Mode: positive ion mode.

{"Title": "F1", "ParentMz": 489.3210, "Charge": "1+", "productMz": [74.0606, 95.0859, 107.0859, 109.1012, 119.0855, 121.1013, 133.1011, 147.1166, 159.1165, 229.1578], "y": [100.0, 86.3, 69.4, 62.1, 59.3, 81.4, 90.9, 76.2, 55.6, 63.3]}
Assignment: Low-mass fragments fit 119.0855 C9H11+, 109.1012 C8H13+, 107.0859 C8H11+, 95.0859 C7H11+, 74.0606 C3H8NO+. RT = 4.8 min

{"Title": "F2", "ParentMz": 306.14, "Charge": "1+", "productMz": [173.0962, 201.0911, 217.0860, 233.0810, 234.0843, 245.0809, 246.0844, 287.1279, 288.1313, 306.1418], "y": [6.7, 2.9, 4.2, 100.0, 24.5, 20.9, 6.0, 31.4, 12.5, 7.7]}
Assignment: Best ion formula, uncertain: C17H21O5+. What was isolated is the M+1 isotope of that ion. RT = 4.9 min

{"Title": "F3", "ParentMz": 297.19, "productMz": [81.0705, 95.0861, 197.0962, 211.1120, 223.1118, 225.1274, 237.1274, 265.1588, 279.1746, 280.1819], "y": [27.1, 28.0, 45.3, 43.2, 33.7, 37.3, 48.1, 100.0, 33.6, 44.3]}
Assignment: Low-mass fragments fit 95.0861 C7H11+, 81.0705 C6H9+. RT = 4.9 min

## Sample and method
Sample origin: Euphorbiaceae
Instrument: Q-Exactive Plus
Preparation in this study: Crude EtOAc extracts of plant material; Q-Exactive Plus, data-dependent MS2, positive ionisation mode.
Extract: ethyl acetate
Method: Q-Exactive Plus, ddMS2, positive mode
Setting: New Caledonia
Material: plant crude extract
Title: New Caledonian Euphorbiaceae part1
Accession: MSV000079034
